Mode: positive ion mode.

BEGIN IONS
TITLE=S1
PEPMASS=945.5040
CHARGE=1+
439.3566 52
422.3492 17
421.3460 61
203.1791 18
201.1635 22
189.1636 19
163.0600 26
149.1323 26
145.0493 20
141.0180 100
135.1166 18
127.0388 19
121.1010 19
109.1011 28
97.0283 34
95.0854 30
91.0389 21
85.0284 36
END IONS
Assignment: Ion C47H77O19+, likely [M+H]+ of C47H76O19; structure open. Confidence 0.99. tR 193 s.
Possible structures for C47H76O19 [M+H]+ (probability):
  Kudzusaponin SA2, CC1(C)CC2C3=CCC4C5(C)CCC(OC6OC(C(=O)O)C(O)C(O)C6OC6OC(CO)C(O)C(O)C6O)C(C)(CO)C5CCC4(C)C3(C)CCC2(C)C(OC2OCC(O)C(O)C2O)C1O 15%
  other 85%
Peak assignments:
  m/z 439.3566 C30H47O2+
  m/z 421.3460 C30H45O+
  m/z 203.1791 C15H23+
  m/z 201.1635 C15H21+
  m/z 189.1636 C14H21+
  m/z 163.0600 C6H11O5+
  m/z 149.1323 C11H17+
  m/z 145.0493 C6H9O4+
  m/z 141.0180 C6H5O4+
  m/z 135.1166 C10H15+
  m/z 127.0388 C6H7O3+
  m/z 121.1010 C9H13+
  m/z 109.1011 C8H13+
  m/z 97.0283 C5H5O2+
  m/z 95.0854 C7H11+
  m/z 91.0389 C3H7O3+
  m/z 85.0284 C4H5O2+

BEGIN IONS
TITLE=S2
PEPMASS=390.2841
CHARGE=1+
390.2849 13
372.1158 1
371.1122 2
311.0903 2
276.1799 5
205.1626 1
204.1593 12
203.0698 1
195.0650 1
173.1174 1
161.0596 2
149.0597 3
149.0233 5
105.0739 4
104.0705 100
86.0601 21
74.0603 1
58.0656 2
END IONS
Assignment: Tentative formulas, best first: C20H40NO6+, score 0.87. Under C20H40NO6+: assigned ions: 276.1799 C13H26NO5+, 204.1593 C10H22NO3+, 149.0233 C8H5O3+. tR 194 s.

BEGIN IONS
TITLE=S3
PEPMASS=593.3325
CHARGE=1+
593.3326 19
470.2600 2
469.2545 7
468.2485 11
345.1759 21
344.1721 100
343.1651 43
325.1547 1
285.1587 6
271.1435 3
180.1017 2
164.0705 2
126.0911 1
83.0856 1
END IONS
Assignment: Ion C33H45N4O6+, likely [M+H]+ of C33H44N4O6; structure open. Likely class: Tetrapyrroles and derivatives. Confidence 0.74. tR 194 s.
Possible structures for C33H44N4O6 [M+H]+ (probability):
  CCC1=C(C)C(Cc2[nH]c(C=C3N=C(CC4NC(=O)C(C)C4CC)C(C)=C3CCC(=O)O)c(CCC(=O)O)c2C)NC1=O (in silico) 16%
  other 84%
Peak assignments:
  m/z 593.3326 precursor
  m/z 468.2485 C26H34N3O5+ loss of C7H11NO
  m/z 344.1721 C19H24N2O4+•
  m/z 343.1651 C19H23N2O4+
  m/z 285.1587 C17H21N2O2+

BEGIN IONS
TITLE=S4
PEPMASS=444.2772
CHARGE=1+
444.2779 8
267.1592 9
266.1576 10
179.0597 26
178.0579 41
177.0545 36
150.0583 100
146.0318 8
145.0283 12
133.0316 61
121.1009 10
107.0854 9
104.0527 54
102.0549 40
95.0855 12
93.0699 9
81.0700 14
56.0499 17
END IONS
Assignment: Low-mass fragments fit 121.1009 C9H13+, 107.0854 C8H11+, 102.0549 C4H8NO2+, 95.0855 C7H11+, 93.0699 C7H9+, 81.0700 C6H9+, 56.0499 C3H6N+. Tentative formulas, best first: C23H42NO5S+, score 0.41. tR 194 s.

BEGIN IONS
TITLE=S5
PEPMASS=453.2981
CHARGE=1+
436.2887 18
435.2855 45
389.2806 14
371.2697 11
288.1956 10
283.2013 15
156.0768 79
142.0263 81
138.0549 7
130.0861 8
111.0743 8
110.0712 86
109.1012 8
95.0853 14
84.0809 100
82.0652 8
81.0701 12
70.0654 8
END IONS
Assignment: Precursor loses CH2O2 + H2O to 389.2806. Low-mass fragments fit 109.1012 C8H13+, 95.0853 C7H11+, 84.0809 C5H10N+, 82.0652 C5H8N+, 81.0701 C6H9+, 70.0654 C4H8N+. Often a marker: 84.0809 (lysine or pipecolate immonium); isomers are possible. tR 195 s.

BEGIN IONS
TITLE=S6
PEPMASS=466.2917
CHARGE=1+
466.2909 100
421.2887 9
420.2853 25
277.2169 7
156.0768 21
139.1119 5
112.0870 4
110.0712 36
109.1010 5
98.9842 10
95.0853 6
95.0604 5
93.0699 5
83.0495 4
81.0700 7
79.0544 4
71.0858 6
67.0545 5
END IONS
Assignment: Tentative composition C24H40N3O6+. Confidence 0.64. tR 196 s.
Peak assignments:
  m/z 466.2909 precursor
  m/z 420.2853 C23H38N3O4+ loss of CH2O2
  m/z 277.2169 C18H29O2+ loss of C6H11N3O4
  m/z 156.0768 C6H10N3O2+
  m/z 139.1119 C9H15O+
  m/z 112.0870 C5H10N3+
  m/z 110.0712 C5H8N3+
  m/z 109.1010 C8H13+
  m/z 95.0853 C7H11+
  m/z 95.0604 C5H7N2+
  m/z 93.0699 C7H9+
  m/z 83.0495 C5H7O+
  m/z 81.0700 C6H9+
  m/z 79.0544 C6H7+
  m/z 71.0858 C5H11+
  m/z 67.0545 C5H7+

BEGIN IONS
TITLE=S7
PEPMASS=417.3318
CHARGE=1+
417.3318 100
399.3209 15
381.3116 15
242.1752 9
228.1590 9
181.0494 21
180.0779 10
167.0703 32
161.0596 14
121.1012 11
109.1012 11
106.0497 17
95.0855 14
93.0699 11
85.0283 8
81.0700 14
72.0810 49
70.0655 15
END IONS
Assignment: Tentative composition C22H45N2O5+. Confidence 0.55. tR 196 s.
Peak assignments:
  m/z 417.3318 precursor
  m/z 399.3209 C22H43N2O4+ loss of H2O
  m/z 381.3116 C22H41N2O3+ loss of 2 H2O
  m/z 242.1752 C13H24NO3+ loss of C9H21NO2
  m/z 228.1590 C12H22NO3+ loss of C10H23NO2
  m/z 181.0494 C9H9O4+
  m/z 180.0779 C10H12O3+•
  m/z 167.0703 C9H11O3+
  m/z 161.0596 C10H9O2+
  m/z 121.1012 C9H13+
  m/z 109.1012 C8H13+
  m/z 106.0497 C3H8NO3+
  m/z 95.0855 C7H11+
  m/z 93.0699 C7H9+
  m/z 85.0283 C4H5O2+
  m/z 81.0700 C6H9+
  m/z 72.0810 C4H10N+
  m/z 70.0655 C4H8N+

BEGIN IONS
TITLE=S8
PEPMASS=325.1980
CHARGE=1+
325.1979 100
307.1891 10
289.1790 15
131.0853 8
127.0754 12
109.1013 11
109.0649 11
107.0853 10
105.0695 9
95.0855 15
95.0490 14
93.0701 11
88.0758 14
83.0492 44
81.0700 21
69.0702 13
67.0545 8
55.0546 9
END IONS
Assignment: Precursor loses H2O to 307.1891. Low-mass fragments fit 131.0853 C10H11+, 127.0754 C7H11O2+, 109.1013 C8H13+, 109.0649 C7H9O+, 107.0853 C8H11+, 105.0695 C8H9+, 95.0855 C7H11+, 93.0701 C7H9+, 88.0758 C4H10NO+, 81.0700 C6H9+, 69.0702 C5H9+, 67.0545 C5H7+, 55.0546 C4H7+. tR 197 s.

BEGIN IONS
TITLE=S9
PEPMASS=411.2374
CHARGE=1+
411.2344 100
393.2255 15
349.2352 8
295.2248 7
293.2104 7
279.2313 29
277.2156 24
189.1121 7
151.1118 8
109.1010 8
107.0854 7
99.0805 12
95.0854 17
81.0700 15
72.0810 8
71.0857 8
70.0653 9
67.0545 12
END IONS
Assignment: Low-mass fragments fit 151.1118 C10H15O+, 109.1010 C8H13+, 107.0854 C8H11+, 95.0854 C7H11+, 81.0700 C6H9+, 72.0810 C4H10N+, 71.0857 C5H11+, 70.0653 C4H8N+, 67.0545 C5H7+. Often a marker: 70.0653 (proline immonium); isomers are possible. tR 197 s.

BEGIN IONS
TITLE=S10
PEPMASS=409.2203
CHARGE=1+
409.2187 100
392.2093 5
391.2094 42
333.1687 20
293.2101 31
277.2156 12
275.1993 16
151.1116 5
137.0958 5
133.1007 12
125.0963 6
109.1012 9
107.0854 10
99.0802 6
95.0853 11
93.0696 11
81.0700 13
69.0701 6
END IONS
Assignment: Precursor loses H2O to 391.2094. Low-mass fragments fit 133.1007 C10H13+, 125.0963 C8H13O+, 109.1012 C8H13+, 107.0854 C8H11+, 95.0853 C7H11+, 93.0696 C7H9+, 81.0700 C6H9+, 69.0701 C5H9+. tR 198 s.

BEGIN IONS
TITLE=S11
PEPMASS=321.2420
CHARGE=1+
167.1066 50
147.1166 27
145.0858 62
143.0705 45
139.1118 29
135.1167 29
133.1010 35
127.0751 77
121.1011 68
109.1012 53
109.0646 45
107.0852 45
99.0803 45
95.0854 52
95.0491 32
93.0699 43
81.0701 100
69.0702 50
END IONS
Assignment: Low-mass fragments fit 147.1166 C11H15+, 143.0705 C7H11O3+, 135.1167 C10H15+, 133.1010 C10H13+, 121.1011 C9H13+, 109.1012 C8H13+, 107.0852 C8H11+, 95.0854 C7H11+, 93.0699 C7H9+, 81.0701 C6H9+, 69.0702 C5H9+. tR 198 s.

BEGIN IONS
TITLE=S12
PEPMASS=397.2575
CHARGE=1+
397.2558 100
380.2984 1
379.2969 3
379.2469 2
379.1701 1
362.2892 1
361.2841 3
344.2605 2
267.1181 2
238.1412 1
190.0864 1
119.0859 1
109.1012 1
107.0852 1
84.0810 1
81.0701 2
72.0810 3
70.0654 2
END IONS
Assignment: Precursor loses H2O to 379.2469. Low-mass fragments fit 119.0859 C9H11+, 109.1012 C8H13+, 107.0852 C8H11+, 84.0810 C5H10N+, 81.0701 C6H9+, 72.0810 C4H10N+, 70.0654 C4H8N+. Often a marker: 84.0810 (lysine or pipecolate immonium), 70.0654 (proline immonium); isomers are possible. tR 199 s.

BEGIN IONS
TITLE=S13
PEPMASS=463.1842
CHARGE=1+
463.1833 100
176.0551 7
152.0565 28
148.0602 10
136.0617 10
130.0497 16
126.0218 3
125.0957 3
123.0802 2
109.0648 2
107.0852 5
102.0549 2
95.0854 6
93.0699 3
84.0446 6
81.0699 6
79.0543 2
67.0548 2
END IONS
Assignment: [M+Na]+ of C24H28N2O6; a weak lead is Diferuloyl putrescine, COc1cc(C=CC(=O)NCCCCNC(=O)C=Cc2ccc(O)c(OC)c2)ccc1O or something close to it. This ion alone may not settle the call. Confidence 0.62. tR 199 s.
Peak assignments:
  m/z 463.1833 precursor
  m/z 176.0551 C6H10NO5+
  m/z 148.0602 C5H10NO4+
  m/z 130.0497 C5H8NO3+
  m/z 125.0957 C8H13O+
  m/z 123.0802 C8H11O+
  m/z 109.0648 C7H9O+
  m/z 107.0852 C8H11+
  m/z 102.0549 C4H8NO2+
  m/z 95.0854 C7H11+
  m/z 93.0699 C7H9+
  m/z 84.0446 C4H6NO+
  m/z 81.0699 C6H9+
  m/z 79.0543 C6H7+
  m/z 67.0548 C5H7+

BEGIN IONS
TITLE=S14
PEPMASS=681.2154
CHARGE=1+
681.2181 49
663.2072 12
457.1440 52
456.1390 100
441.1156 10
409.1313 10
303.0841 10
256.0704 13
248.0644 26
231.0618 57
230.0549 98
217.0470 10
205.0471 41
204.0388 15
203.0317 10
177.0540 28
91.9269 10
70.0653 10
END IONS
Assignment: Precursor loses H2O to 663.2072. Low-mass fragments fit 70.0653 C4H8N+. tR 200 s.

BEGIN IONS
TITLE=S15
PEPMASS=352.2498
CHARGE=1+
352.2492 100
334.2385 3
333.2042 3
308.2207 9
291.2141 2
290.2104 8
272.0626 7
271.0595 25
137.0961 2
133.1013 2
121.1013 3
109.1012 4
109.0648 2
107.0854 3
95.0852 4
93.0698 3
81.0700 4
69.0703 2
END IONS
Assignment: Tentative composition C20H34NO4+. This scan alone may not settle the call. Confidence 0.69. tR 201 s.
Peak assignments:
  m/z 352.2492 precursor
  m/z 334.2385 C20H32NO3+ loss of H2O
  m/z 308.2207 C18H30NO3+ loss of C2H4O
  m/z 290.2104 C18H28NO2+ loss of C2H6O2
  m/z 137.0961 C9H13O+
  m/z 133.1013 C10H13+
  m/z 121.1013 C9H13+
  m/z 109.1012 C8H13+
  m/z 109.0648 C7H9O+
  m/z 107.0854 C8H11+
  m/z 95.0852 C7H11+
  m/z 93.0698 C7H9+
  m/z 81.0700 C6H9+
  m/z 69.0703 C5H9+

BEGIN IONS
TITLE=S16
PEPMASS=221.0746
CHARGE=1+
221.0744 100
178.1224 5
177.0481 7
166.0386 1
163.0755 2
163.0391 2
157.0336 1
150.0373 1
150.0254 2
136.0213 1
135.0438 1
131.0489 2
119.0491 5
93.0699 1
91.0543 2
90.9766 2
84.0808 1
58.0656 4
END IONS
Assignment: Low-mass fragments fit 93.0699 C7H9+, 91.0543 C7H7+. Often a marker: 91.0543 (benzyl or tropylium); isomers are possible. tR 202 s.

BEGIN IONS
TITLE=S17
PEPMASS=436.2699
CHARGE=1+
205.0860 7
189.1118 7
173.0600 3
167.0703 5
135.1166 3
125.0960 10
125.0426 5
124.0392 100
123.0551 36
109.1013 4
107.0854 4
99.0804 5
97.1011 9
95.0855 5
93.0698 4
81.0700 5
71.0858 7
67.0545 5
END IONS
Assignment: Low-mass fragments fit 97.1011 C7H13+, 71.0858 C5H11+. tR 202 s.

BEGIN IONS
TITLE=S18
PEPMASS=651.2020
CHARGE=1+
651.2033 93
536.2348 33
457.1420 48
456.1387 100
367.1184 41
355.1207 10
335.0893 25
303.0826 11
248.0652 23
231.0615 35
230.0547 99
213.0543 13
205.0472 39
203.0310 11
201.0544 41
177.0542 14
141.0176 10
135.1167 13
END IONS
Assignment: Tentative composition C32H36NaO13+. This ion alone may not settle the call. Confidence 0.60. tR 202 s.
Peak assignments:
  m/z 651.2033 precursor
  m/z 367.1184 C21H19O6+
  m/z 355.1207 C11H24NaO11+
  m/z 303.0826 C14H16NaO6+
  m/z 248.0652 C11H13NaO5+•
  m/z 231.0615 C11H12NaO4+
  m/z 230.0547 C11H11NaO4+•
  m/z 213.0543 C13H9O3+
  m/z 205.0472 C9H10NaO4+
  m/z 203.0310 C9H8NaO4+
  m/z 201.0544 C12H9O3+
  m/z 177.0542 C10H9O3+
  m/z 141.0176 C6H5O4+
  m/z 135.1167 C10H15+

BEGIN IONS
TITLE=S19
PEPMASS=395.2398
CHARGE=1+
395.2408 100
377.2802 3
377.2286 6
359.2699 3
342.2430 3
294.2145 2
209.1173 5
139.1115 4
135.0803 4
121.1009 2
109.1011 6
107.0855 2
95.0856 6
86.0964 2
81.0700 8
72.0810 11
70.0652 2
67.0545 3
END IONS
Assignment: Precursor loses H2O to 377.2286. Low-mass fragments fit 121.1009 C9H13+, 109.1011 C8H13+, 107.0855 C8H11+, 95.0856 C7H11+, 86.0964 C5H12N+, 81.0700 C6H9+, 72.0810 C4H10N+, 70.0652 C4H8N+, 67.0545 C5H7+. Often a marker: 86.0964 (leucine or isoleucine immonium), 70.0652 (proline immonium); isomers are possible. Tentative formulas, best first: C17H35N2O8+, score 0.15. tR 203 s.

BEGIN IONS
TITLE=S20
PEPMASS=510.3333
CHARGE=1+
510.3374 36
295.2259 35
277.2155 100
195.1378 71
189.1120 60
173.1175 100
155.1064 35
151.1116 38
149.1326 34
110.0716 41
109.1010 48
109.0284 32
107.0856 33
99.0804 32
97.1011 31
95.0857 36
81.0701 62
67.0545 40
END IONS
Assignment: Low-mass fragments fit 173.1175 C9H17O3+, 149.1326 C11H17+, 109.1010 C8H13+, 107.0856 C8H11+, 97.1011 C7H13+, 95.0857 C7H11+, 81.0701 C6H9+, 67.0545 C5H7+. Tentative formulas, best first: C28H49NO5P+, score 0.18. tR 203 s.

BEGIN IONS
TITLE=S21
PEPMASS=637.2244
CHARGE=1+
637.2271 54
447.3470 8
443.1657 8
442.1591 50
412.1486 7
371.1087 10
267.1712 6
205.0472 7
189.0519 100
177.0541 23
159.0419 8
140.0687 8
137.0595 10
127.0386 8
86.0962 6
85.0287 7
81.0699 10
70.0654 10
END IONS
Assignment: Tentative composition C32H38NaO12+. This scan alone may not settle the call. Confidence 0.70. tR 204 s.
Possible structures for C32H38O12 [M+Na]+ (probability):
  buddlenol C, COc1cc(C(O)C(CO)Oc2c(OC)cc(C3OCC4C(c5cc(OC)c(O)c(OC)c5)OCC34)cc2OC)ccc1O 8%
  COc1cc(C2OCC3C(c4cc(OC)c(OC(CO)C(O)c5cccc(O)c5OC)c(OC)c4)OCC23)cc(OC)c1O 5%
  COc1ccc(C(O)C(CO)Oc2c(OC)cc(C3OCC4C(c5cc(OC)c(O)c(OC)c5)OCC34)cc2OC)cc1O 4%
  COc1cc(C(O)C(OC)Oc2c(OC)cc(C3OCC4C(c5cc(OC)c(O)c(OC)c5)OCC34)cc2OC)ccc1O 4%
  other 79%
Peak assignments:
  m/z 637.2271 precursor
  m/z 443.1657 C22H28NaO8+ loss of C10H10O4
  m/z 442.1591 C22H27NaO8+•
  m/z 371.1087 C18H20NaO7+
  m/z 267.1712 C17H24NaO+
  m/z 205.0472 C9H10NaO4+
  m/z 189.0519 C9H10NaO3+
  m/z 177.0541 C10H9O3+
  m/z 159.0419 C8H8NaO2+
  m/z 137.0595 C8H9O2+
  m/z 127.0386 C6H7O3+
  m/z 85.0287 C4H5O2+
  m/z 81.0699 C6H9+

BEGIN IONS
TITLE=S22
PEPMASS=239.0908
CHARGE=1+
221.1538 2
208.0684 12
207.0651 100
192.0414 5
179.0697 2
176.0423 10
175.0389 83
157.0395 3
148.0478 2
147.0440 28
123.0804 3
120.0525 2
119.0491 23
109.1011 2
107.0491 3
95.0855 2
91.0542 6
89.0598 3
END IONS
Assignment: [M+H]+ of C12H14O5, probably Methyl sinapate, COC(=O)C=Cc1cc(OC)c(O)c(OC)c1. Confidence 0.76. tR 204 s.
Possible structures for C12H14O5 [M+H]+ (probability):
  Methyl sinapate, COC(=O)C=Cc1cc(OC)c(O)c(OC)c1 76%
  methyl 5-hydroxy-4-methoxy-2-(1-methoxyethenyl)benzoate, C=C(OC)c1cc(OC)c(O)cc1C(=O)OC 7%
  other 17%
Peak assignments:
  m/z 207.0651 C11H11O4+ loss of CH4O
  m/z 175.0389 C10H7O3+ loss of C2H8O2
  m/z 147.0440 C9H7O2+ coumaroyl acylium
  m/z 119.0491 C8H7O+ loss of C4H8O4
  m/z 91.0542 C7H7+ benzyl/tropylium

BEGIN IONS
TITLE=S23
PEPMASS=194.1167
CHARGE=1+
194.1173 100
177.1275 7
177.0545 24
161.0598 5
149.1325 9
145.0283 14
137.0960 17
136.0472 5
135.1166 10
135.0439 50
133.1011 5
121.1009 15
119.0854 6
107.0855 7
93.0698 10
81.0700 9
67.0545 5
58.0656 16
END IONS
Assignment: Tentative composition C11H16NO2+. Confidence 0.79. tR 204 s.
Possible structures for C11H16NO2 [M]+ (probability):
  (4-carboxyphenyl)methyl-trimethylazanium, C[N+](C)(C)Cc1ccc(C(=O)O)cc1 16%
  other 84%
Peak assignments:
  m/z 194.1173 precursor
  m/z 137.0960 C9H13O+ loss of C2H3NO
  m/z 135.1166 C10H15+ loss of CHNO2
  m/z 135.0439 C8H7O2+ loss of C3H9N
  m/z 133.1011 C10H13+ loss of CH3NO2
  m/z 121.1009 C9H13+ loss of C2H3NO2
  m/z 119.0854 C9H11+ loss of C2H5NO2
  m/z 107.0855 C8H11+ loss of C3H5NO2
  m/z 93.0698 C7H9+ loss of C4H7NO2
  m/z 81.0700 C6H9+ loss of C5H7NO2
  m/z 67.0545 C5H7+ loss of C6H9NO2
  m/z 58.0656 C3H8N+ loss of C8H8O2

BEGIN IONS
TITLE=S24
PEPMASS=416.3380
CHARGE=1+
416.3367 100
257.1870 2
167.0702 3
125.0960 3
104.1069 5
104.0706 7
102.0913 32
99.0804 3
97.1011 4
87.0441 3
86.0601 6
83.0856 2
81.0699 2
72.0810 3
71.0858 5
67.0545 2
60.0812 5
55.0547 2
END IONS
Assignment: Tentative composition C23H46NO5+. This scan alone may not settle the call. Confidence 0.75. tR 204 s.
Peak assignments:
  m/z 416.3367 precursor
  m/z 167.0702 C9H11O3+
  m/z 125.0960 C8H13O+
  m/z 104.1069 C5H14NO+
  m/z 104.0706 C4H10NO2+
  m/z 102.0913 C5H12NO+
  m/z 99.0804 C6H11O+
  m/z 97.1011 C7H13+
  m/z 87.0441 C4H7O2+
  m/z 86.0601 C4H8NO+
  m/z 83.0856 C6H11+
  m/z 81.0699 C6H9+
  m/z 72.0810 C4H10N+
  m/z 71.0858 C5H11+
  m/z 67.0545 C5H7+
  m/z 60.0812 C3H10N+
  m/z 55.0547 C4H7+

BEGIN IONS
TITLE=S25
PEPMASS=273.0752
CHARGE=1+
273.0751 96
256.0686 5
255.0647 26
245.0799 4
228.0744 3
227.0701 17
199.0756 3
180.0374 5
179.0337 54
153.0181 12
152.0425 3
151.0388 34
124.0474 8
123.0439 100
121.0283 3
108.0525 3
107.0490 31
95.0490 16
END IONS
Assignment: [M+H]+ of C15H12O5; best candidate, uncertain: BIDD:ER0071, O=C1c2c(O)cc(O)cc2OCC1c1ccc(O)cc1. Confidence 0.53. tR 204 s.
Possible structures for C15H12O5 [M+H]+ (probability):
  BIDD:ER0071, O=C1c2c(O)cc(O)cc2OCC1c1ccc(O)cc1 53%
  6-Hydroxydihydrodaidzein, O=C1c2cc(O)c(O)cc2OCC1c1ccc(O)cc1 18%
  8-Hydroxydihydrodaidzein, O=C1c2ccc(O)c(O)c2OCC1c1ccc(O)cc1 5%
  7,8-dihydroxy-3-(4-hydroxyphenyl)-3,4-dihydrochromen-2-one, O=C1Oc2c(ccc(O)c2O)CC1c1ccc(O)cc1 4%
  other 20%
Peak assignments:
  m/z 273.0751 precursor
  m/z 255.0647 C15H11O4+ loss of H2O
  m/z 227.0701 C14H11O3+ loss of CH2O2
  m/z 179.0337 C9H7O4+ loss of C6H6O
  m/z 153.0181 C7H5O4+ loss of C8H8O
  m/z 151.0388 C8H7O3+ loss of C7H6O2
  m/z 123.0439 C7H7O2+ loss of C8H6O3
  m/z 107.0490 C7H7O+ loss of C8H6O4
  m/z 95.0490 C6H7O+ loss of C9H6O4

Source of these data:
Organism or sample type: Mus musculus
Mass spectrometer: Q Exactive
Study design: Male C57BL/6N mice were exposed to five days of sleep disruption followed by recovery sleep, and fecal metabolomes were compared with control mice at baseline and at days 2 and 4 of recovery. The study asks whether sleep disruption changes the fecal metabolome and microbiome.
Method: C18 UHPLC, Q Exactive, positive mode
Strain: C57BL/6N
Material: feces
Dataset: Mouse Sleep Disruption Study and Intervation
